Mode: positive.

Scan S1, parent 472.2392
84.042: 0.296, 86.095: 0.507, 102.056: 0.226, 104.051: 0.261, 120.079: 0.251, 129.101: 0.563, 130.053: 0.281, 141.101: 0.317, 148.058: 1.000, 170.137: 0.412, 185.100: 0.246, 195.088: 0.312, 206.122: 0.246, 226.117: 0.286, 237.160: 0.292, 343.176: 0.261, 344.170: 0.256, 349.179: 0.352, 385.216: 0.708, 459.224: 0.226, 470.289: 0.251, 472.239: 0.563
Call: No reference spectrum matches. Formula: undetermined. Low-mass fragments fit 141.101 C7H13N2O+, 129.101 C6H13N2O+, 86.095 C5H12N+. Possible markers: 86.095 (leucine or isoleucine immonium). It comes off at 3.9 min.

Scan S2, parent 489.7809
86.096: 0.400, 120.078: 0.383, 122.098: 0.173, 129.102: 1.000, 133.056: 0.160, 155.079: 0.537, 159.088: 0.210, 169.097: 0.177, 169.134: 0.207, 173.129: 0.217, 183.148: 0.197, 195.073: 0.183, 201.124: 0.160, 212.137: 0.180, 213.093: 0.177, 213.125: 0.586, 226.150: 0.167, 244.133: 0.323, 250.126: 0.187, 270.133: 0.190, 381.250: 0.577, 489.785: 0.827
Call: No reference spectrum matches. Formula: undetermined. Low-mass fragments fit 86.096 C5H12N+. Possible markers: 86.096 (leucine or isoleucine immonium). It comes off at 4.1 min.

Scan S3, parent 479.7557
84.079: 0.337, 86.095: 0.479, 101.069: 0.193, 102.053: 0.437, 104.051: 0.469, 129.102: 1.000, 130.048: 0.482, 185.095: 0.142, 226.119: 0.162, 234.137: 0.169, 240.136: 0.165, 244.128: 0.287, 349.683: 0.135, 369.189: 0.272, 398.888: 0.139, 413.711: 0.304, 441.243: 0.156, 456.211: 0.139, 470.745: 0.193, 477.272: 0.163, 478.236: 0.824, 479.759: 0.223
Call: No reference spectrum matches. Formula: undetermined. Low-mass fragments fit 130.048 C5H8NO3+, 129.102 C6H13N2O+, 86.095 C5H12N+. Possible markers: 86.095 (leucine or isoleucine immonium). It comes off at 4.2 min.

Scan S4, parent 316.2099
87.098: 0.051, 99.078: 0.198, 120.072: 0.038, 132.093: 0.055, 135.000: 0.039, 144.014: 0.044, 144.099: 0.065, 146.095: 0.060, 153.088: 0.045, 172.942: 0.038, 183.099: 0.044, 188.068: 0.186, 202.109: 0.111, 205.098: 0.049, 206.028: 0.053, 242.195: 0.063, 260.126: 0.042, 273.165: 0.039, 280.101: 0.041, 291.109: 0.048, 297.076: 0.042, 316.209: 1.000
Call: Best ion formula, uncertain: C16H30NO5+. This scan alone may not settle the call. It comes off at 4.3 min.

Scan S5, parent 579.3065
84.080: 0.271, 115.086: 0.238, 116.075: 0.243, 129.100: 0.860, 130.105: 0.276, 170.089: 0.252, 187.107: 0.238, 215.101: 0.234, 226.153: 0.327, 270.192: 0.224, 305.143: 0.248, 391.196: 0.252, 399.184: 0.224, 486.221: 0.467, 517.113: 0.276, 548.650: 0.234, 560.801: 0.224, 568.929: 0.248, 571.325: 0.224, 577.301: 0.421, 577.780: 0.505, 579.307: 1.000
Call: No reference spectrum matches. Formula: undetermined. Low-mass fragments fit 115.086 C5H11N2O+, 84.080 C5H10N+. Possible markers: 84.080 (lysine or pipecolate immonium). It comes off at 4.4 min.

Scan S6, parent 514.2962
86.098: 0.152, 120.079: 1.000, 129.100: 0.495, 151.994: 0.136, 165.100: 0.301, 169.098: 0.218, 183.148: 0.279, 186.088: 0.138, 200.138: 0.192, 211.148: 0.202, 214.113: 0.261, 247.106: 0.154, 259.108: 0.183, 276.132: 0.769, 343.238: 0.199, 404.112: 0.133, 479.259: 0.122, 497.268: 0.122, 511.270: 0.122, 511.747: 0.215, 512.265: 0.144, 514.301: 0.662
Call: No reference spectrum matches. Formula: undetermined. Neutral losses: NH3 to 497.268, H2O + NH3 to 479.259. Low-mass fragments fit 120.079 C8H10N+. Possible markers: 120.079 (phenylalanine immonium). It comes off at 4.4 min.

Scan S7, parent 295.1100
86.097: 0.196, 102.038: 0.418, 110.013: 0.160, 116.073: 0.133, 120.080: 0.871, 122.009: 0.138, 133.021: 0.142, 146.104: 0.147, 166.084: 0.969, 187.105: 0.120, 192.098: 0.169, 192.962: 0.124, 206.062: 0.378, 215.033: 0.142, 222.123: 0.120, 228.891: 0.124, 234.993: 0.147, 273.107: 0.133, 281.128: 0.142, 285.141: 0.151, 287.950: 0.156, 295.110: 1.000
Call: Best ion formula, uncertain: C14H19N2O3S+. It comes off at 4.5 min.

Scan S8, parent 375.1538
122.082: 0.080, 133.084: 0.083 [C6H13O3+], 134.059: 0.148 [C8H8NO+], 148.081: 0.083, 152.071: 0.218, 166.096: 0.085, 172.037: 0.075 [C10H6NO2+], 189.021: 0.080, 194.080: 1.000 [C10H12NO3+], 195.084: 0.115, 215.118: 0.080, 219.075: 0.090 [C11H11N2O3+], 255.093: 0.075, 255.129: 0.080, 269.126: 0.078 [C16H17N2O2+], 272.038: 0.075, 272.103: 0.078, 281.128: 0.075 [C17H17N2O2+ loss of C2H6O4], 343.127: 0.125 [C18H19N2O5+ loss of CH4O], 347.157: 0.145 [C18H23N2O5+ loss of CO], 355.024: 0.080, 375.153: 0.546 [C19H23N2O6+ precursor]
Call: Best ion formula, uncertain: C19H23N2O6+. It comes off at 4.8 min.

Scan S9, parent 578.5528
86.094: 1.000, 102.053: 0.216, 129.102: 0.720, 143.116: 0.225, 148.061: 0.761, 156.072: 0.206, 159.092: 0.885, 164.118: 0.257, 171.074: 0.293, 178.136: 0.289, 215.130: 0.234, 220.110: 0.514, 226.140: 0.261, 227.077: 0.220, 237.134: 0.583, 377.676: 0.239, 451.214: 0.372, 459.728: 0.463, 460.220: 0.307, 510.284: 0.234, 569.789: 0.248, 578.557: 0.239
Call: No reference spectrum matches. Formula: undetermined. Low-mass fragments fit 129.102 C6H13N2O+. It comes off at 4.8 min.

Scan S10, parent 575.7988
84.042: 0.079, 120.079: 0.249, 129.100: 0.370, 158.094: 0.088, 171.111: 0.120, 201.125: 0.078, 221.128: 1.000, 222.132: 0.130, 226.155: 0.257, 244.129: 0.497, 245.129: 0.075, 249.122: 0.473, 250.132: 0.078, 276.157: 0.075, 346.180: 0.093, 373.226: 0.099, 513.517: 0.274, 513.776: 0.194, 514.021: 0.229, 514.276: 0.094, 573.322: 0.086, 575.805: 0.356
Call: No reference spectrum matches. Formula: undetermined. Low-mass fragments fit 120.079 C8H10N+. Possible markers: 120.079 (phenylalanine immonium). It comes off at 5.0 min.

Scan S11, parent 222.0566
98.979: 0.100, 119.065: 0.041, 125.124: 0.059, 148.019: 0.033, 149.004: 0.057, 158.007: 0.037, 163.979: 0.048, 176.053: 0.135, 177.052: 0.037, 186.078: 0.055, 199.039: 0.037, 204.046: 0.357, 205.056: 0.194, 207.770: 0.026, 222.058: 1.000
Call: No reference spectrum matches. Formula: undetermined. Neutral losses: H2O to 204.046, HCl to 186.078. It comes off at 5.0 min.

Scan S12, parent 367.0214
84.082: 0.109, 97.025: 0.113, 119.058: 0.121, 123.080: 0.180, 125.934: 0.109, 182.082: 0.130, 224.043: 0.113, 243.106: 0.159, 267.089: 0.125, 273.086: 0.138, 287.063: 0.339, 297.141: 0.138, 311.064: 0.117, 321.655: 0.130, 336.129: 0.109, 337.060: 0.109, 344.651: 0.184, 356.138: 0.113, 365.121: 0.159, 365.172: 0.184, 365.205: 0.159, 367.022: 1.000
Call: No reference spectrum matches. Formula: undetermined. Neutral losses: SO3 to 287.063. Low-mass fragments fit 123.080 C8H11O+. It comes off at 5.0 min.

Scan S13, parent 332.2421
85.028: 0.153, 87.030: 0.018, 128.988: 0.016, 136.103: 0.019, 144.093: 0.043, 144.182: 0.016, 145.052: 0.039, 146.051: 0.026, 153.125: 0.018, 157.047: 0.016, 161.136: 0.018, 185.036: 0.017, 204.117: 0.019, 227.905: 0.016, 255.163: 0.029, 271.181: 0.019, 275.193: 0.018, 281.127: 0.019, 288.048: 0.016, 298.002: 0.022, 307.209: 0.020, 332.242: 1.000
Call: Best ion formula, uncertain: C17H34NO5+. It comes off at 5.5 min.

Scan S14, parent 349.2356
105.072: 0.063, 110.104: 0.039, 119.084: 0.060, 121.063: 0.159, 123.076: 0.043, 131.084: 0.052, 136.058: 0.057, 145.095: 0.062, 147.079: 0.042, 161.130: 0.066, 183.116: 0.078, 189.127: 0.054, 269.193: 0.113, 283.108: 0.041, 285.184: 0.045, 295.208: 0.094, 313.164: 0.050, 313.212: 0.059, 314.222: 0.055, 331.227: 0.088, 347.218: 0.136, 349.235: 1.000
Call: Composition C21H33O4+; not identified further. It comes off at 5.5 min.

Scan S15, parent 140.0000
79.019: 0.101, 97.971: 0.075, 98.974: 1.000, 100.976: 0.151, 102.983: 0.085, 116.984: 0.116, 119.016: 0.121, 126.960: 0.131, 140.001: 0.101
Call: Reads as inorganic or metal-containing ion. It comes off at 5.8 min.

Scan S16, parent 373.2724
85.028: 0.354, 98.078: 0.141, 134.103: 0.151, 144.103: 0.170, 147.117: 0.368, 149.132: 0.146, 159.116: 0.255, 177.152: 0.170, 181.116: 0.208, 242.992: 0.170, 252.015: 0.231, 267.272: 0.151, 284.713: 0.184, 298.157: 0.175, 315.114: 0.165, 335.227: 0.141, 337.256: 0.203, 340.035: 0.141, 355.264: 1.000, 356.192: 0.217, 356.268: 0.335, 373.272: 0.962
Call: Best ion formula, uncertain: C24H37O3+. Some main peaks are unassigned, so the spectrum may be mixed. It comes off at 6.3 min.

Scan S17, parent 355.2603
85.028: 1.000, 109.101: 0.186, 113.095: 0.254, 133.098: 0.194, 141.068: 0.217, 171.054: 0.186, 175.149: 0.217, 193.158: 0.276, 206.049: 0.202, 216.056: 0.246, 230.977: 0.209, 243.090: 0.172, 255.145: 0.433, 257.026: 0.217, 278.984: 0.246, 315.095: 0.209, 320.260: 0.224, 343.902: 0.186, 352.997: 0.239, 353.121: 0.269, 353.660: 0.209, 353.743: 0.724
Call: Best ion formula, uncertain: C24H35O2+. This scan alone may not settle the call. It comes off at 6.8 min.

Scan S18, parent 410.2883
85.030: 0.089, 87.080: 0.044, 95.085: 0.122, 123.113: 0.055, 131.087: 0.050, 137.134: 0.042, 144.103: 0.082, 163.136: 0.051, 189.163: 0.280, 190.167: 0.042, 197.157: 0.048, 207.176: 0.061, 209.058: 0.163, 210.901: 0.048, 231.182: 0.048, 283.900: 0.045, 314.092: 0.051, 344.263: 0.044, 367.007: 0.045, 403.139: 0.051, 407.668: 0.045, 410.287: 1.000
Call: Best ion formula, uncertain: C23H40NO5+. It comes off at 7.0 min.

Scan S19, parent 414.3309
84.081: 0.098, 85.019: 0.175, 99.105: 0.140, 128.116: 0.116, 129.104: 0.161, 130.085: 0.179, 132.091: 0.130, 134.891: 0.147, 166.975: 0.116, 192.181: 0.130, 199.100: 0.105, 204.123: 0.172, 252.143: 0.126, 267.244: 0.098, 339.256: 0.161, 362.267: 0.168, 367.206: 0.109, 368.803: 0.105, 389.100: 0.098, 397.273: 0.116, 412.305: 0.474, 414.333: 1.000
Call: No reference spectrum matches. Formula: undetermined. Low-mass fragments fit 84.081 C5H10N+. Possible markers: 84.081 (lysine or pipecolate immonium). It comes off at 7.2 min.

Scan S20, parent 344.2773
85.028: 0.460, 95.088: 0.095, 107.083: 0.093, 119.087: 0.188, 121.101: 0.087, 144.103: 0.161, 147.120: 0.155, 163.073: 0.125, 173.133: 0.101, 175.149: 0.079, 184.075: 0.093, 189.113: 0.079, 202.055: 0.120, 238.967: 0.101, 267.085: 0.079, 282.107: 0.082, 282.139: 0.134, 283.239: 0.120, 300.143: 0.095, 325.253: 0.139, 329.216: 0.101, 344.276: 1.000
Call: Best ion formula, uncertain: C19H38NO4+. This scan alone may not settle the call. It comes off at 7.3 min.

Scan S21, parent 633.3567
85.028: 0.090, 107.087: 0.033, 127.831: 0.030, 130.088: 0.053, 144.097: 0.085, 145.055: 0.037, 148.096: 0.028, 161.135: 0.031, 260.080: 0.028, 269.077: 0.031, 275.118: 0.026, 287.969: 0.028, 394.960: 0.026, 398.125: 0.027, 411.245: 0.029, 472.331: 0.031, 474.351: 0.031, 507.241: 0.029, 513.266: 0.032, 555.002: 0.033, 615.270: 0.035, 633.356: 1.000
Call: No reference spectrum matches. Formula: undetermined. Low-mass fragments fit 148.096 C6H14NO3+, 85.028 C4H5O2+. It comes off at 7.6 min.

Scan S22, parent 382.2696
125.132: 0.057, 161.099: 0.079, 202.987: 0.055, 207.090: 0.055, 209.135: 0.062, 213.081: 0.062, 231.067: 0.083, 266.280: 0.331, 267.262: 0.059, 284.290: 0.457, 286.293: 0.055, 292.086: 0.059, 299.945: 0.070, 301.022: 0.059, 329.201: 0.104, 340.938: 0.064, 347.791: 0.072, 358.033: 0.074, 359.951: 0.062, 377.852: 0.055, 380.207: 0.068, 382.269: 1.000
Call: Best ion formula, uncertain: C18H41NO5P+. It comes off at 7.8 min.

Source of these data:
Source: Mus musculus
MS platform: maXis
Health: autism spectrum disorder model
Data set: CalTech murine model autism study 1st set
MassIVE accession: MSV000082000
